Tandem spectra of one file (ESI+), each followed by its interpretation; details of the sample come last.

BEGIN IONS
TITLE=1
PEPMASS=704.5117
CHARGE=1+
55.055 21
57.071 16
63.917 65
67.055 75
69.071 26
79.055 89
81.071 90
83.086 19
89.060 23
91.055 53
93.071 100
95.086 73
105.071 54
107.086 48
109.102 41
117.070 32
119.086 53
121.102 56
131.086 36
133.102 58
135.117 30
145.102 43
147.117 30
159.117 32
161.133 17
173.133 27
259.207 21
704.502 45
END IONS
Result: By mass alone: 173.133 C13H17+, 161.133 C12H17+, 159.117 C12H15+, 147.117 C11H15+, 145.102 C11H13+, 131.086 C10H11+, 119.086 C9H11+, 117.070 C9H9+, 109.102 C8H13+, 107.086 C8H11+, 105.071 C8H9+, 95.086 C7H11+, 93.071 C7H9+, 91.055 C7H7+, 89.060 C4H9O2+, 83.086 C6H11+, 81.071 C6H9+, 79.055 C6H7+, 69.071 C5H9+, 67.055 C5H7+, 57.071 C4H9+, 55.055 C4H7+. Commonly read as 91.055 (benzyl or tropylium), 89.060 (polyethylene glycol unit), though other structures fit. Formula: undetermined. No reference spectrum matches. Retention time: 8.5 min.

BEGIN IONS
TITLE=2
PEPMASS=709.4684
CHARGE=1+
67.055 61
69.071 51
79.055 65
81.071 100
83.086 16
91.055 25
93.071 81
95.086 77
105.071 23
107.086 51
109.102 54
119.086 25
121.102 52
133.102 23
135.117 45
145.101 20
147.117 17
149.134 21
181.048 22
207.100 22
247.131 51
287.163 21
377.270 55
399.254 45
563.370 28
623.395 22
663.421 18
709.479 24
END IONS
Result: By mass alone: 149.134 C11H17+, 147.117 C11H15+, 145.101 C11H13+, 119.086 C9H11+, 109.102 C8H13+, 107.086 C8H11+, 105.071 C8H9+, 95.086 C7H11+, 93.071 C7H9+, 91.055 C7H7+, 83.086 C6H11+, 81.071 C6H9+, 79.055 C6H7+, 69.071 C5H9+, 67.055 C5H7+. Commonly read as 91.055 (benzyl or tropylium), though other structures fit. Formula: undetermined. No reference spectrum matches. Retention time: 8.5 min.

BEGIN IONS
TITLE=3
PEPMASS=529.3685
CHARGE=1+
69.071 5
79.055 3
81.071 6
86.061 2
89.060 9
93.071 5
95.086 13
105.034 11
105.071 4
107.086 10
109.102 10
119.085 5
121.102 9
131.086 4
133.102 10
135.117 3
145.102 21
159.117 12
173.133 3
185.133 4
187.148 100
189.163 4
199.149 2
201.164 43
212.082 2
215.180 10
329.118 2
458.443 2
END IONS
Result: By mass alone: 159.117 C12H15+, 145.102 C11H13+, 109.102 C8H13+, 107.086 C8H11+, 95.086 C7H11+, 89.060 C4H9O2+, 81.071 C6H9+. Formula: undetermined. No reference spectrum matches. Retention time: 8.6 min.

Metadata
Source: Euphorbiaceae
MS platform: Q-Exactive Plus
Preparation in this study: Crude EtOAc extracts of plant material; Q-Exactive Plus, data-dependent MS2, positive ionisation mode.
Sample: setting: New Caledonia; extract: ethyl acetate; method: Q-Exactive Plus, ddMS2, positive mode; material: plant crude extract
Title: New Caledonian Euphorbiaceae part1
Keywords: euphorbiaceae, new-caledonia
